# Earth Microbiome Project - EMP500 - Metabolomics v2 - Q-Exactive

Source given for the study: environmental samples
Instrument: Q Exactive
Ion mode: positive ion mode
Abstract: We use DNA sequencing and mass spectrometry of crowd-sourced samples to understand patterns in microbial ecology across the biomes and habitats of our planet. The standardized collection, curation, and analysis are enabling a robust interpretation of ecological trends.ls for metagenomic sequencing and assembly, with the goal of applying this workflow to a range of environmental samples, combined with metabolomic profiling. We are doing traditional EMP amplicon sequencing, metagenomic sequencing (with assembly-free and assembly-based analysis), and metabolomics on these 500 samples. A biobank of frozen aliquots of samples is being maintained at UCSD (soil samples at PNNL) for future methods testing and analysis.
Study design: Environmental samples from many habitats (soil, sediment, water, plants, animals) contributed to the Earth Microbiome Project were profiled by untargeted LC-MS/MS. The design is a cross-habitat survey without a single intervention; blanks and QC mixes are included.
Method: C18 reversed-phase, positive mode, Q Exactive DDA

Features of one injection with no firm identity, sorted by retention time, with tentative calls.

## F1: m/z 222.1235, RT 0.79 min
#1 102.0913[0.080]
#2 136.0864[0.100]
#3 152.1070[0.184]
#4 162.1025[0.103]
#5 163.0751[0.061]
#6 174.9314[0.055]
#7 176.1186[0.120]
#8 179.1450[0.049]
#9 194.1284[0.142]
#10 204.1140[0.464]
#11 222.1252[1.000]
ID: Mass differences fit H2O to 204.1140, CO to 194.1284, CH2O2 to 176.1186, C2H4O2 to 162.1025. Ranked ion formulas (unconfirmed): C11H16N3O2+, score 0.95. If right, neutral C11H15N3O2, [M+H]+. Assuming C11H16N3O2+: assigned ions: 204.1140 C11H14N3O+, 194.1284 C10H16N3O+, 176.1186 C10H14N3+, 163.0751 C10H11O2+, 162.1025 C9H12N3+, 152.1070 C9H14NO+, 136.0864 C7H10N3+, 102.0913 C5H12NO+.

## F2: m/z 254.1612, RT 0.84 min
#1 60.0561[0.297]
#2 78.0276[0.064]
#3 85.0510[0.059]
#4 87.8750[0.063]
#5 87.8938[0.066]
#6 110.0711[0.243] C5H8N3+
#7 166.1336[0.197] C9H16N3+ loss of C2H4N2O2
#8 170.1173[0.203] C9H16NO2+ loss of C2H4N4
#9 195.1011[0.096] C9H13N3O2+•
#10 212.1395[0.152] C10H18N3O2+ loss of CH2N2
#11 236.1391[0.080]
#12 244.1883[0.064]
#13 254.1622[1.000] C11H20N5O2+ precursor
ID: Best ion formula, uncertain: C11H20N5O2+. Another ion of the same compound would help confirm this. Estimated probability 0.86.

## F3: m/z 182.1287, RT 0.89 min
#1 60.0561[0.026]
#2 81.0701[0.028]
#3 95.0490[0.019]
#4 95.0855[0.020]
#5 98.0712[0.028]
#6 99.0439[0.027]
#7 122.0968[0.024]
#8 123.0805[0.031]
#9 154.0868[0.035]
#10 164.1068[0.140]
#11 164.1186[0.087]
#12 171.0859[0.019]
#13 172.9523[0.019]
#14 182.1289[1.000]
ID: Best ion formula, uncertain: C9H16N3O+. This scan alone may not settle the call.

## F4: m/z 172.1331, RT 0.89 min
#1 56.0499[0.369] C3H6N+
#2 57.0703[0.156] C4H9+
#3 60.0561[0.774]
#4 67.0545[0.100] C5H7+
#5 69.0701[0.150] C5H9+
#6 85.0649[0.149] C5H9O+ loss of C4H9NO
#7 95.0855[0.222] C7H11+ loss of C2H7NO2
#8 109.1012[0.290] C8H13+ loss of CH5NO2
#9 112.1119[0.227] C7H14N+ loss of C2H4O2
#10 130.1224[0.302] C7H16NO+ loss of C2H2O
#11 148.9771[0.146]
#12 154.1226[0.689] C9H16NO+ loss of H2O
#13 155.1178[1.000]
#14 172.1307[0.190]
ID: The ion is C9H18NO2+. Estimated probability 0.94.

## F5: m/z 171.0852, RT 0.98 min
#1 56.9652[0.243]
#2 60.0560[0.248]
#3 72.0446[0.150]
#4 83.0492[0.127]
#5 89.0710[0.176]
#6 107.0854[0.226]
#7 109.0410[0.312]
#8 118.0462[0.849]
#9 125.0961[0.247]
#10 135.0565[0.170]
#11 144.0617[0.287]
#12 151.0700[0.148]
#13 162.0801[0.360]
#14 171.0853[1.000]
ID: Fragments with one fitting formula: 125.0961 C8H13O+, 107.0854 C8H11+, 89.0710 C3H9N2O+, 83.0492 C5H7O+, 72.0446 C3H6NO+.

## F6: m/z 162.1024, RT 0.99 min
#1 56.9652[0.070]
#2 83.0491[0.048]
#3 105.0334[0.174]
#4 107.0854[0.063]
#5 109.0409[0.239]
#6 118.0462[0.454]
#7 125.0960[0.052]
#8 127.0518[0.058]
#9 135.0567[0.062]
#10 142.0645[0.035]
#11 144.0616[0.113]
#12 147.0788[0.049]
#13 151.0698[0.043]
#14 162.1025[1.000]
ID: Fragments with one fitting formula: 125.0960 C8H13O+, 107.0854 C8H11+, 83.0491 C5H7O+.

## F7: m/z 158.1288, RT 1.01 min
#1 55.9349[0.142]
#2 60.0560[1.000]
#3 81.0700[0.243] C6H9+ loss of CH7N3O
#4 90.9475[0.036]
#5 97.0075[0.200]
#6 99.0438[0.053]
#7 99.0803[0.214] C6H11O+ loss of CH5N3
#8 106.9919[0.202]
#9 125.0024[0.457]
#10 128.9507[0.149]
#11 135.9451[0.093]
#12 140.1072[0.057]
#13 146.9612[0.121]
#14 153.9559[0.052]
ID: Best ion formula, uncertain: C7H16N3O+. Estimated probability 0.67.

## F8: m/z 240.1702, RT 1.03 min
#1 60.0561[0.556]
#2 86.0712[0.118] C3H8N3+
#3 89.0597[0.374]
#4 90.0631[0.268]
#5 94.0649[0.146] C6H8N+
#6 109.0647[0.194] C7H9O+
#7 109.1012[0.081] C8H13+
#8 111.0804[0.081] C7H11O+
#9 133.0861[0.096]
#10 134.0891[0.126]
#11 155.1065[0.467] C9H15O2+ loss of C3H7N3
#12 217.0746[0.094]
#13 222.1241[0.298]
#14 240.1708[1.000] C12H22N3O2+ precursor
ID: The ion is C12H22N3O2+. This scan alone may not settle the call. Estimated probability 0.93.

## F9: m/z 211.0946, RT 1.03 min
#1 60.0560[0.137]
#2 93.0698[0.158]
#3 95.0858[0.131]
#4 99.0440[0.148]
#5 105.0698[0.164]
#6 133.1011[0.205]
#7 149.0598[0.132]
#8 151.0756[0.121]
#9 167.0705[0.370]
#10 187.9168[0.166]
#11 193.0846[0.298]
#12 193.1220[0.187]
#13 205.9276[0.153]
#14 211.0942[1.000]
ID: Mass differences fit H2O to 193.0846. Fragments with one fitting formula: 167.0705 C9H11O3+, 133.1011 C10H13+, 105.0698 C8H9+, 99.0440 C5H7O2+, 95.0858 C7H11+, 93.0698 C7H9+.

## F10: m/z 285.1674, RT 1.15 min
#1 57.0703[0.028] C4H9+
#2 60.0559[0.074]
#3 71.0859[0.026] C5H11+
#4 95.8995[0.031]
#5 190.8165[0.031]
#6 243.0616[0.035]
#7 252.7573[0.031]
#8 267.1564[0.127] C13H24NaO4+ loss of H2O
#9 285.1665[1.000] C13H26NaO5+ precursor
ID: Best ion formula, uncertain: C13H26NaO5+. This scan alone may not settle the call. Estimated probability 0.81.

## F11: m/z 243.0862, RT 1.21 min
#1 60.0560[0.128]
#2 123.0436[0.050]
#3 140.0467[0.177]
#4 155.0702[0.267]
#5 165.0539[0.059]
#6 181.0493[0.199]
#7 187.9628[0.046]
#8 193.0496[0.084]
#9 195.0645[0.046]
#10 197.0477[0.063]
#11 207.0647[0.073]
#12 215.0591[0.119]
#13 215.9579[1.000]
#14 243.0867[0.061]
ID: The ion is C11H15O6+.

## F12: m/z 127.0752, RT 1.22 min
#1 57.0339[0.160] C3H5O+ loss of C4H6O
#2 71.0495[0.143] C4H7O+ loss of C3H4O
#3 79.0543[0.248] C6H7+ loss of CH4O2
#4 81.0336[0.238] C5H5O+ loss of C2H6O
#5 81.0700[0.919] C6H9+ loss of CH2O2
#6 83.0491[0.224] C5H7O+ loss of C2H4O
#7 85.0285[1.000] C4H5O2+ loss of C3H6
#8 85.0647[0.238] C5H9O+ loss of C2H2O
#9 109.0284[0.232]
#10 109.0648[0.248] C7H9O+ loss of H2O
#11 109.1011[0.161]
#12 116.0123[0.266]
#13 125.0177[0.371]
#14 127.0753[0.457] C7H11O2+ precursor
ID: Likely formula C7H10O2 ([M+H]+, ion C7H11O2+). Estimated probability 0.77.
Candidates for C7H10O2 [M+H]+, with the chance of each: 2-oxohept-3-enal, CCCC=CC(=O)C=O, p=4%; 5-propylfuran-3-one, CCCC1=CC(=O)CO1, p=4%; 2-propylbut-2-enedial, CCCC(C=O)=CC=O, p=4%; 4-oxohept-2-enal, CCCC(=O)C=CC=O, p=4%; other, p=84%

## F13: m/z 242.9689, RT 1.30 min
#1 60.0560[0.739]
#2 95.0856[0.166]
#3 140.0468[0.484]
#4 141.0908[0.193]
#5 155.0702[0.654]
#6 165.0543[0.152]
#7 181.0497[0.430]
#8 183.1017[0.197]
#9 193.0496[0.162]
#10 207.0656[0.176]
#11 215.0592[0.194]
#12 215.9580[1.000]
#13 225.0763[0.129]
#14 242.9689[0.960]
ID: Mass differences fit HCN to 215.9580.

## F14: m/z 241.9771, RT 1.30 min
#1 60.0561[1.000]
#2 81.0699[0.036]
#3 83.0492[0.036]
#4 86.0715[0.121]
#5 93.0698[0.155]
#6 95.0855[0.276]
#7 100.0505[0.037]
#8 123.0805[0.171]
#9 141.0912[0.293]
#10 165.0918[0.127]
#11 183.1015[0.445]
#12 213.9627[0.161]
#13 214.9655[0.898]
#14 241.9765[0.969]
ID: Mass differences fit HCN to 214.9655.

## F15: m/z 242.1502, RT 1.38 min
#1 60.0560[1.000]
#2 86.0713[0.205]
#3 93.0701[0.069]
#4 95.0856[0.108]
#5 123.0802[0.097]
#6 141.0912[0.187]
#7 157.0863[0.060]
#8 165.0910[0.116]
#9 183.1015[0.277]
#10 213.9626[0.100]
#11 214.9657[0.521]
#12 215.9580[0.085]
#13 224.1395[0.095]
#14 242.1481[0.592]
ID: Fragments with one fitting formula: 165.0910 C10H13O2+, 157.0863 C8H13O3+, 141.0912 C8H13O2+, 123.0802 C8H11O+, 95.0856 C7H11+, 93.0701 C7H9+, 86.0713 C3H8N3+.

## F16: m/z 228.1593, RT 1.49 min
#1 60.0561[1.000]
#2 86.0713[0.083]
#3 100.0502[0.115]
#4 109.0643[0.094] C7H9O+
#5 109.1015[0.065] C8H13+
#6 124.1121[0.107] C8H14N+
#7 146.1178[0.149] C7H16NO2+ loss of C5H6O
#8 168.1005[0.068]
#9 169.0863[0.083] C9H13O3+ loss of C3H9N
#10 192.1121[0.093]
#11 196.0060[0.226]
#12 209.9855[0.736]
#13 210.1242[0.369] C12H18O3+•
ID: Best ion formula, uncertain: C12H22NO3+. Estimated probability 0.70.

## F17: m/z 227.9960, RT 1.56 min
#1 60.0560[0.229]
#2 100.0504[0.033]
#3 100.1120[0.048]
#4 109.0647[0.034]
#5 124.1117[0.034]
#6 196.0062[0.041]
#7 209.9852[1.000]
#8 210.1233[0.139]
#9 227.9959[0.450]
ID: Mass differences fit H2O to 209.9852. Ranked ion formulas (unconfirmed): C8H6NO5S+, score 0.24.

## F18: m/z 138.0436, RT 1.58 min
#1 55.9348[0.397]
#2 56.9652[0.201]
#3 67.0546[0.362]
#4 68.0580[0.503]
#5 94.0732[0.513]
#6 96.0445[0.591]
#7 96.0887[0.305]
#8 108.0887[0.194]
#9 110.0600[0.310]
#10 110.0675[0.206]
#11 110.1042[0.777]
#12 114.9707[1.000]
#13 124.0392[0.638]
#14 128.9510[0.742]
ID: Fragments with one fitting formula: 124.0392 C6H6NO2+, 96.0445 C5H6NO+.

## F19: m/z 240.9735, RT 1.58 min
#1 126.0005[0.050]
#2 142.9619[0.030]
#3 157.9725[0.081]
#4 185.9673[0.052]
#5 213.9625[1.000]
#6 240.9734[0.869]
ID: Likely inorganic or metal-containing ion. Estimated probability 0.80.

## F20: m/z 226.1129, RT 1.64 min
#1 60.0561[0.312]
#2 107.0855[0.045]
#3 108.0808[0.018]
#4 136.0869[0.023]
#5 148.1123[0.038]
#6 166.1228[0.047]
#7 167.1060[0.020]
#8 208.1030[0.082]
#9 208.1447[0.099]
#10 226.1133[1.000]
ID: Mass differences fit H2O to 208.1030. Fragments with one fitting formula: 166.1228 C10H16NO+, 148.1123 C10H14N+, 136.0869 C7H10N3+.

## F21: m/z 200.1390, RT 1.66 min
#1 60.0560[0.583]
#2 67.0545[0.133] C5H7+
#3 73.0108[0.389]
#4 95.0855[1.000] C7H11+
#5 98.0348[0.142] C3H4N3O+
#6 112.1122[0.275] C7H14N+ loss of C2H4N2O2
#7 114.0661[0.120] C4H8N3O+ loss of C5H10O
#8 129.0731[0.287]
#9 140.1069[0.153] C8H14NO+ loss of CH4N2O
#10 141.0909[0.143] C8H13O2+ loss of CH5N3
#11 154.1339[0.104] C8H16N3+ loss of CH2O2
#12 158.1171[0.180] C8H16NO2+ loss of CH2N2
#13 182.1287[0.374] C9H16N3O+ loss of H2O
#14 200.1392[0.582] C9H18N3O2+ precursor
ID: Best ion formula, uncertain: C9H18N3O2+. Estimated probability 0.52.

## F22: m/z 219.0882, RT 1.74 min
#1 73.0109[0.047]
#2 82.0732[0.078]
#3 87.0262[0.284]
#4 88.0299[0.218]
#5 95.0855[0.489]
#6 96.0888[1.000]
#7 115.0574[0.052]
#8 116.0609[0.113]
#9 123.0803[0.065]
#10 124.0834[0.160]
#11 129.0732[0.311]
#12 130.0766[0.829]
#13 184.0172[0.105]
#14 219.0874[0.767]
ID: The ion is C9H16NO3S+. The selected precursor is its M+1 isotope peak.

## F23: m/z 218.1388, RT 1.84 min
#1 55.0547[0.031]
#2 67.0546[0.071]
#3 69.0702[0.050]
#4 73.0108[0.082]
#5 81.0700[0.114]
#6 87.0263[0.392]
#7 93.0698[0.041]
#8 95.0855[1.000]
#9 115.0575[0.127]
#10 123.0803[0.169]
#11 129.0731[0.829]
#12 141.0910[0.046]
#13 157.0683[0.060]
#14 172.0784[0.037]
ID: Best ion formula, uncertain: C10H20NO4+.

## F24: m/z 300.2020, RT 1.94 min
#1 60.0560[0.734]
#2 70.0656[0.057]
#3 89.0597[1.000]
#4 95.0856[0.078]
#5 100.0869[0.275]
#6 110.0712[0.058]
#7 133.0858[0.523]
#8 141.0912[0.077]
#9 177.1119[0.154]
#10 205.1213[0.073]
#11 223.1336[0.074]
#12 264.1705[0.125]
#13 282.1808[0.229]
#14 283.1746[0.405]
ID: Mass differences fit NH3 to 283.1746. Fragments with one fitting formula: 110.0712 C5H8N3+, 100.0869 C4H10N3+, 95.0856 C7H11+, 89.0597 C4H9O2+, 70.0656 C4H8N+. Ranked ion formulas (unconfirmed): C13H26N5O3+, score 0.22.

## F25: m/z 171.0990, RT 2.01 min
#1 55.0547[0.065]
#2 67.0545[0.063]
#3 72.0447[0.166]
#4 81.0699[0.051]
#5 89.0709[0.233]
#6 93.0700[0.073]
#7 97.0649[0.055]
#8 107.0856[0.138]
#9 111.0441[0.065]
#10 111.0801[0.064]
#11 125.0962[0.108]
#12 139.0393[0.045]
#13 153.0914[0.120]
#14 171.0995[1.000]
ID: Fragments with one fitting formula: 111.0441 C6H7O2+, 97.0649 C6H9O+.

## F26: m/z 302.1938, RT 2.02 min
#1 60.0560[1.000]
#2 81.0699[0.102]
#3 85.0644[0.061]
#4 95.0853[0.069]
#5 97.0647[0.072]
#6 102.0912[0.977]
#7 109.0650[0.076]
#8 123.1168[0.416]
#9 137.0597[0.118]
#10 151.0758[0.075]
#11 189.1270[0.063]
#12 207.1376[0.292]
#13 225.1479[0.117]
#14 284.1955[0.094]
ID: Fragments with one fitting formula: 123.1168 C9H15+, 102.0912 C5H12NO+, 97.0647 C6H9O+, 95.0853 C7H11+, 85.0644 C5H9O+, 81.0699 C6H9+.

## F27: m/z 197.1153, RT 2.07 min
#1 71.0494[0.060] C4H7O+
#2 81.0699[0.069] C6H9+
#3 95.0492[0.101] C6H7O+
#4 95.0856[0.059] C7H11+
#5 99.0440[0.081] C5H7O2+ loss of C4H11NaO
#6 109.0649[0.109] C7H9O+ loss of C2H9NaO2
#7 109.1012[0.065] C8H13+ loss of CH5NaO3
#8 123.0806[0.086] C8H11O+ loss of CH7NaO2
#9 133.1012[0.098]
#10 137.0597[0.084]
#11 137.0960[0.109] C9H13O+ loss of H5NaO2
#12 151.1120[0.074]
#13 179.1064[0.169]
#14 197.1152[1.000] C9H18NaO3+ precursor
ID: Best ion formula, uncertain: C9H18NaO3+. The call may need more than this one scan. Estimated probability 0.73.

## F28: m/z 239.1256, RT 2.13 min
#1 71.0493[0.022] C4H7O+
#2 81.0698[0.018] C6H9+
#3 95.0489[0.016] C6H7O+
#4 99.0438[0.052] C5H7O2+
#5 107.0854[0.022] C8H11+
#6 109.0648[0.019] C7H9O+
#7 123.0804[0.018] C8H11O+
#8 137.0961[0.014] C9H13O+
#9 151.1117[0.022] C10H15O+ loss of CH5NaO3
#10 153.0911[0.019] C9H13O2+ loss of C2H7NaO2
#11 179.1062[0.020] C11H15O2+ loss of H5NaO2
#12 221.1156[0.136] C11H18NaO3+ loss of H2O
#13 221.1510[0.018]
#14 239.1253[1.000] C11H20NaO4+ precursor
ID: The ion is C11H20NaO4+. This scan alone may not settle the call. Estimated probability 0.92.

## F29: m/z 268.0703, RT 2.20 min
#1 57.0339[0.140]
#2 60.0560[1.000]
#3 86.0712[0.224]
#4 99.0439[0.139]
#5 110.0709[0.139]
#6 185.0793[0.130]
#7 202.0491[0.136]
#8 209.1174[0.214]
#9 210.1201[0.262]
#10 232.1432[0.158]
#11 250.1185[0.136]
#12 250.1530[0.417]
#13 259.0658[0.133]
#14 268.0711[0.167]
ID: Fragments with one fitting formula: 110.0709 C5H8N3+, 99.0439 C5H7O2+, 86.0712 C3H8N3+, 57.0339 C3H5O+.
